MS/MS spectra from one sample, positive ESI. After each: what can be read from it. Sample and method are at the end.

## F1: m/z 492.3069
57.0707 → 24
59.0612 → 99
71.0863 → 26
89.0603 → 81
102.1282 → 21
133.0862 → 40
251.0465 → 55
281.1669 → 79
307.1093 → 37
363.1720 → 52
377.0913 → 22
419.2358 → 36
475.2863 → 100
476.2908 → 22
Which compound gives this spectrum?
Ion formula probably C25H47ClNO6+. RT 3.6 min.

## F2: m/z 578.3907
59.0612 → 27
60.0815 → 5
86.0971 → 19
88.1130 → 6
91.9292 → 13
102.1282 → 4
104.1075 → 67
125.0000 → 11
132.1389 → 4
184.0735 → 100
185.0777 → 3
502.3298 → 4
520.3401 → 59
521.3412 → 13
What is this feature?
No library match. Formula: undetermined. Low-mass fragments fit 104.1075 C5H14NO+, 88.1130 C5H14N+, 86.0971 C5H12N+, 59.0612 C2H7N2+. RT 3.2 min.

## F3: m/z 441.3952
57.0707 → 21 = C4H9+
59.0612 → 100
71.0863 → 37 = C5H11+
83.0496 → 5 = C5H7O+
85.1019 → 22 = C6H13+
88.1127 → 21
91.9314 → 4
101.0603 → 29 = C5H9O2+
111.0443 → 32 = C6H7O2+
129.0548 → 28 = C6H9O3+
147.0655 → 18 = C6H11O4+
241.1795 → 6 = C14H25O3+
311.2582 → 6 = C19H35O3+
396.3989 → 4
Identity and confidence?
Likely formula C27H52O4 ([M+H]+, ion C27H53O4+). Class: Fatty Acyls. Estimated probability 0.90. RT 3.9 min.
Candidates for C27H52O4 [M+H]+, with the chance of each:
- CCCCCCCCCCCCCOC(=O)CCCCC(=O)OCCCCCCCC (in silico), p=0.14
- something else, p=0.86

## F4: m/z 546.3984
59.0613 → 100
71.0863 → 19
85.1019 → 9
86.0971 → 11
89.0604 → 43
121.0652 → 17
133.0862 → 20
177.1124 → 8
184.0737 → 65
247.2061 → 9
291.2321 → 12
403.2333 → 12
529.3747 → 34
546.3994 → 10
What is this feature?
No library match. Formula: undetermined. Neutral losses: NH3 to 529.3747. Low-mass fragments fit 89.0604 C4H9O2+, 86.0971 C5H12N+, 85.1019 C6H13+, 71.0863 C5H11+, 59.0613 C2H7N2+. RT 3.4 min.

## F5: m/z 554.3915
59.0612 → 10 = C2H7N2+
60.0816 → 7 = C3H10N+
73.0291 → 2
86.0971 → 20 = C5H12N+
91.9291 → 3
104.1075 → 77 = C5H14NO+
105.1109 → 3
125.0002 → 9 = C2H6O4P+
184.0735 → 100
185.0763 → 2
478.3282 → 7 = C24H49NO6P+ loss of C2H8N2O
496.3407 → 68 = C24H51NO7P+ loss of C2H6N2
497.3437 → 15
Annotation?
Likely formula C26H53N2O7P ([M+NH4]+, ion C26H57N3O7P+). Estimated probability 0.72. RT 4.0 min.

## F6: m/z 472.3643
57.0707 → 24 = C4H9+
59.0612 → 90
71.0864 → 33 = C5H11+
85.1016 → 37 = C6H13+
88.1127 → 45
89.0604 → 76
121.0650 → 81 = C8H9O+
133.0861 → 40
147.0806 → 11 = C10H11O+
165.0915 → 46 = C10H13O2+
315.1808 → 100 = C16H27O6+
316.1843 → 10
455.3367 → 74 = C26H47O6+ loss of NH3
456.3375 → 19
Identity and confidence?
Ion formula probably C26H50NO6+. Estimated probability 0.74. RT 3.7 min.

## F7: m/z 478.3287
57.0706 → 6 = C4H9+
59.0612 → 30
71.0738 → 4
86.0970 → 61 = C5H12N+
88.1127 → 63 = C5H14N+
91.9277 → 4
91.9327 → 12
102.1282 → 46 = C6H16N+
103.1315 → 4
125.0001 → 6 = C2H6O4P+
163.0155 → 15 = C5H8O4P+
419.2573 → 5 = C21H40O6P+ loss of C3H9N
419.7128 → 4
478.3295 → 100 = precursor
Annotation?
Likely the lipid LPC 16:0 (C24H50NO7P, [M+H-H2O]+). Estimated probability 0.88. RT 3.8 min.

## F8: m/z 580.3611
59.0612 → 88
71.0862 → 24 = C5H11+
88.1126 → 33
89.0603 → 75
133.0859 → 42
155.0257 → 15 = C8H8ClO+
169.0418 → 15 = C9H10ClO+
177.1126 → 8
281.1671 → 100 = C17H26ClO+
325.1950 → 19
369.2212 → 7
563.3353 → 55 = C29H52ClO8+ loss of NH3
564.3395 → 16
580.3599 → 22 = precursor
Best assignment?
Ion formula probably C29H55ClNO8+. Estimated probability 0.64. RT 3.4 min.

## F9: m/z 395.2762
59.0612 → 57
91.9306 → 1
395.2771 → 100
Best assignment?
The ion is C21H40NaO5+. Another ion of the same compound would help confirm this. RT 3.3 min.

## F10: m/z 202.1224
145.0886 → 1
173.0839 → 1
174.0914 → 42 = C11H12NO+ loss of C2H4
175.0950 → 4
202.1227 → 100 = precursor
What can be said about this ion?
Tentatively 6-ethoxy-2,4-dimethylquinoline, CCOc1ccc2nc(C)cc(C)c2c1 (C13H15NO, [M+H]+). Estimated probability 0.67. RT 3.6 min.
Candidates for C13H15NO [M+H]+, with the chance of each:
- 6-ethoxy-2,4-dimethylquinoline, CCOc1ccc2nc(C)cc(C)c2c1, p=0.67
- something else, p=0.33

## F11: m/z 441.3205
57.0707 → 52 = C4H9+
59.0612 → 100
71.0862 → 88 = C5H11+
85.1017 → 47 = C6H13+
88.1127 → 27
89.0603 → 65
101.0605 → 41 = C5H9O2+
102.1282 → 38
111.0443 → 39 = C6H7O2+
121.0652 → 50 = C8H9O+
129.0551 → 56 = C6H9O3+
133.0862 → 30
147.0651 → 25 = C6H11O4+
315.1805 → 64 = C16H27O6+
Best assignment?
The ion is C25H45O6+. Class: Benzene and substituted derivatives. Estimated probability 0.99. RT 3.4 min.

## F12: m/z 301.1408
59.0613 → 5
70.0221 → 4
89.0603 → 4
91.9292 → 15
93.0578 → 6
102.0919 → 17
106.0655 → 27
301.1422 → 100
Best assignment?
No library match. Formula: undetermined. Low-mass fragments fit 106.0655 C7H8N+, 89.0603 C4H9O2+, 59.0613 C2H7N2+. RT 3.9 min.

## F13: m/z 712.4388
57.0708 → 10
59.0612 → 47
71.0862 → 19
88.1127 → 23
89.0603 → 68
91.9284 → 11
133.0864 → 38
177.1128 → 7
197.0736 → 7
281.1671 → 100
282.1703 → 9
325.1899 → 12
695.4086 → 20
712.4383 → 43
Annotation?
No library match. Formula: undetermined. Low-mass fragments fit 89.0603 C4H9O2+, 88.1127 C5H14N+, 71.0862 C5H11+, 59.0612 C2H7N2+, 57.0708 C4H9+. RT 3.2 min.

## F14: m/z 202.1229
102.0915 → 1
145.0885 → 1
173.0835 → 1
174.0914 → 43 = C11H12NO+ loss of C2H4
175.0950 → 4
202.1227 → 100 = precursor
Which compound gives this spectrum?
Tentatively 6-ethoxy-2,4-dimethylquinoline, CCOc1ccc2nc(C)cc(C)c2c1 (C13H15NO, [M+H]+). Class: Quinolines and derivatives. Estimated probability 0.67. RT 3.7 min.
Candidates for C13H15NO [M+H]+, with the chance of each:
- 6-ethoxy-2,4-dimethylquinoline, CCOc1ccc2nc(C)cc(C)c2c1, p=0.67
- something else, p=0.33

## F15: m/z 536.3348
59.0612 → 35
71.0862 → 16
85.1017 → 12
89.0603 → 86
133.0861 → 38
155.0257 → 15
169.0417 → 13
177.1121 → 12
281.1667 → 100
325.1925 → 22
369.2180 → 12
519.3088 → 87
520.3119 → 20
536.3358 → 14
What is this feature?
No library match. Formula: undetermined. Neutral losses: NH3 to 519.3088. Low-mass fragments fit 89.0603 C4H9O2+, 85.1017 C6H13+, 71.0862 C5H11+, 59.0612 C2H7N2+. RT 3.7 min.

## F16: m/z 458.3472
57.0708 → 13 = C4H9+
71.0863 → 46 = C5H11+
85.1019 → 27 = C6H13+
89.0603 → 85
121.0651 → 73 = C8H9O+
133.0862 → 46
165.0911 → 34 = C10H13O2+
209.1175 → 11 = C12H17O3+
247.2056 → 11 = C17H27O+
291.2322 → 15
315.1805 → 100 = C16H27O6+
316.1842 → 12
441.3214 → 84 = C25H45O6+ loss of NH3
442.3247 → 18
Identity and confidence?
[M+NH4]+ of C25H44O6; a weak lead is CCCCCCCCCc1ccc(OCCOCCOCCOCCOCCO)cc1 or something close to it. Class: Benzene and substituted derivatives. Estimated probability 0.51. RT 3.4 min.
Candidates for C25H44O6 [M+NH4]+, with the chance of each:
- CCCCCCC(C)(C)c1ccc(OCCOCCOCCOCCOCCO)cc1, p=0.28
- CCCCCCCCCc1ccc(OCCOCCOCCOCCOCCO)cc1, p=0.14
- something else, p=0.58

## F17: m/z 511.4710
57.0707 → 75 = C4H9+
59.0613 → 21
71.0863 → 100 = C5H11+
85.1018 → 69 = C6H13+
89.0604 → 74
101.0603 → 34 = C5H9O2+
111.0445 → 30 = C6H7O2+
129.0547 → 39 = C6H9O3+
133.0862 → 36
147.0654 → 35 = C6H11O4+
177.1124 → 13
311.2575 → 16 = C19H35O3+
327.2013 → 48
399.1306 → 10
Annotation?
Ion formula probably C32H63O4+. Class: Fatty Acyls. Estimated probability 0.83. RT 3.7 min.

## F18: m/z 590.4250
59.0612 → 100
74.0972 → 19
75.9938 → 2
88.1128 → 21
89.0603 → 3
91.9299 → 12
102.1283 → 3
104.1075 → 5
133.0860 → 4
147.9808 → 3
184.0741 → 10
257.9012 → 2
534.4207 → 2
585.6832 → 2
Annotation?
The ion is C31H60NO9+. This scan alone may not settle the call. Some main peaks are unassigned, so the spectrum may be mixed. RT 3.6 min.

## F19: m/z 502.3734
57.0707 → 16 = C4H9+
71.0863 → 48 = C5H11+
85.1019 → 26 = C6H13+
89.0603 → 100
121.0651 → 55 = C8H9O+
133.0862 → 51
165.0912 → 27 = C10H13O2+
177.1125 → 17
247.2057 → 21 = C17H27O+
291.2321 → 25
359.2067 → 51 = C18H31O7+
485.3479 → 85 = C27H49O7+ loss of NH3
486.3515 → 19
502.3734 → 16 = precursor
Annotation?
[M+NH4]+ of C27H48O7; a weak lead is CCCCCCCCCc1ccc(OCCOCCOCCOCCOCCOCCO)cc1 or something close to it. Class: Benzene and substituted derivatives. Estimated probability 0.51. RT 3.5 min.
Candidates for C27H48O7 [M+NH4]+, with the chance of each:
- CCCCCCC(C)(C)c1ccc(OCCOCCOCCOCCOCCOCCO)cc1, p=0.21
- CCCCCCCCCc1ccc(OCCOCCOCCOCCOCCOCCO)cc1, p=0.14
- something else, p=0.65

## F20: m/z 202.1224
173.0834 → 2
174.0914 → 45 = C11H12NO+ loss of C2H4
175.0949 → 4
202.1227 → 100 = precursor
Identity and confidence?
Tentatively 6-ethoxy-2,4-dimethylquinoline, CCOc1ccc2nc(C)cc(C)c2c1 (C13H15NO, [M+H]+). Estimated probability 0.66. RT 3.4 min.
Candidates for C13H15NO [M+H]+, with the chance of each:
- 6-ethoxy-2,4-dimethylquinoline, CCOc1ccc2nc(C)cc(C)c2c1, p=0.66
- something else, p=0.34

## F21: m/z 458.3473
57.0707 → 31 = C4H9+
59.0612 → 100
71.0863 → 43 = C5H11+
85.1019 → 15 = C6H13+
88.1127 → 12
89.0603 → 36
91.9268 → 13
91.9331 → 35
121.0652 → 14 = C8H9O+
129.0552 → 32 = C6H9O3+
133.0863 → 32
315.1798 → 72 = C16H27O6+
441.3245 → 68 = C25H45O6+ loss of NH3
441.3796 → 11
Annotation?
The ion is C25H48NO6+. Estimated probability 1.00. RT 3.8 min.

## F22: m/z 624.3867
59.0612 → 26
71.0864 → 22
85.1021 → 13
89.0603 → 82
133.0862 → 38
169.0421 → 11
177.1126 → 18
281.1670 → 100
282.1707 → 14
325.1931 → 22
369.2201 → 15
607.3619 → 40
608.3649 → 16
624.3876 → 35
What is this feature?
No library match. Formula: undetermined. Neutral losses: NH3 to 607.3619. Low-mass fragments fit 89.0603 C4H9O2+, 85.1021 C6H13+, 71.0864 C5H11+, 59.0612 C2H7N2+. RT 3.4 min.

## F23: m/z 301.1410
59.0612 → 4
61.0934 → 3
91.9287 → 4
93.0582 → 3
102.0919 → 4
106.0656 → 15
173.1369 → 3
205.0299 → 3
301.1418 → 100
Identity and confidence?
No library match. Candidate ion formulas, none certain: C14H17N6O2+, score 0.11. Low-mass fragments fit 106.0656 C7H8N+, 59.0612 C2H7N2+. RT 3.7 min.

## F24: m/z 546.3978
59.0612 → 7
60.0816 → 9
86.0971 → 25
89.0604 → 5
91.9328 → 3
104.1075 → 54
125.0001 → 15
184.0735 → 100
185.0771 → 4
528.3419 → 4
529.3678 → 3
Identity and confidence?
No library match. Formula: undetermined. Low-mass fragments fit 104.1075 C5H14NO+, 86.0971 C5H12N+, 60.0816 C3H10N+, 59.0612 C2H7N2+. RT 3.6 min.

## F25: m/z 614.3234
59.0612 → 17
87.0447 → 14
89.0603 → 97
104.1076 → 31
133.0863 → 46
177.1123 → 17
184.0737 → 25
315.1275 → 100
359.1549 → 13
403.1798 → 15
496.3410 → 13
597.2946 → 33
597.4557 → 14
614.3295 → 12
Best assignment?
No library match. Formula: undetermined. Low-mass fragments fit 104.1076 C5H14NO+, 89.0603 C4H9O2+, 87.0447 C4H7O2+, 59.0612 C2H7N2+. RT 3.9 min.

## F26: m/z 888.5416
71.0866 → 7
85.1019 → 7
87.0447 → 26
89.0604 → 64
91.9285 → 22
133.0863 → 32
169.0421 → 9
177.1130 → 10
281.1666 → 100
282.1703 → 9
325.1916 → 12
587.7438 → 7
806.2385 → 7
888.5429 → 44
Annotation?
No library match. Formula: undetermined. Low-mass fragments fit 89.0604 C4H9O2+, 87.0447 C4H7O2+, 85.1019 C6H13+, 71.0866 C5H11+. RT 3.2 min.

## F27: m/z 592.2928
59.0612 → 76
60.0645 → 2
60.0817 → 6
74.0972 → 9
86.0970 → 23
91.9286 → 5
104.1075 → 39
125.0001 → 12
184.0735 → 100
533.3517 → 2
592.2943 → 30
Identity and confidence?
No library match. Formula: undetermined. Low-mass fragments fit 104.1075 C5H14NO+, 86.0970 C5H12N+, 74.0972 C4H12N+, 60.0817 C3H10N+, 59.0612 C2H7N2+. RT 3.6 min.

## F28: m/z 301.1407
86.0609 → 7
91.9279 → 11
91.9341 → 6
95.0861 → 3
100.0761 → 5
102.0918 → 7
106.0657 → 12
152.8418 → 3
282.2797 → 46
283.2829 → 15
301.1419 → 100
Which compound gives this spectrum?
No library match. Formula: undetermined. Low-mass fragments fit 106.0657 C7H8N+, 95.0861 C7H11+, 86.0609 C4H8NO+. RT 3.6 min.

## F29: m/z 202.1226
102.0919 → 1
145.0884 → 1
173.0837 → 1
174.0915 → 44 = C11H12NO+ loss of C2H4
175.0950 → 4
202.1228 → 100 = precursor
What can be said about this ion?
Tentatively 6-ethoxy-2,4-dimethylquinoline, CCOc1ccc2nc(C)cc(C)c2c1 (C13H15NO, [M+H]+). Estimated probability 0.66. RT 3.9 min.
Candidates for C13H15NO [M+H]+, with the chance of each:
- 6-ethoxy-2,4-dimethylquinoline, CCOc1ccc2nc(C)cc(C)c2c1, p=0.66
- something else, p=0.34

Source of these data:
Source: Homo sapiens
MS platform: Q-Exactive
Preparation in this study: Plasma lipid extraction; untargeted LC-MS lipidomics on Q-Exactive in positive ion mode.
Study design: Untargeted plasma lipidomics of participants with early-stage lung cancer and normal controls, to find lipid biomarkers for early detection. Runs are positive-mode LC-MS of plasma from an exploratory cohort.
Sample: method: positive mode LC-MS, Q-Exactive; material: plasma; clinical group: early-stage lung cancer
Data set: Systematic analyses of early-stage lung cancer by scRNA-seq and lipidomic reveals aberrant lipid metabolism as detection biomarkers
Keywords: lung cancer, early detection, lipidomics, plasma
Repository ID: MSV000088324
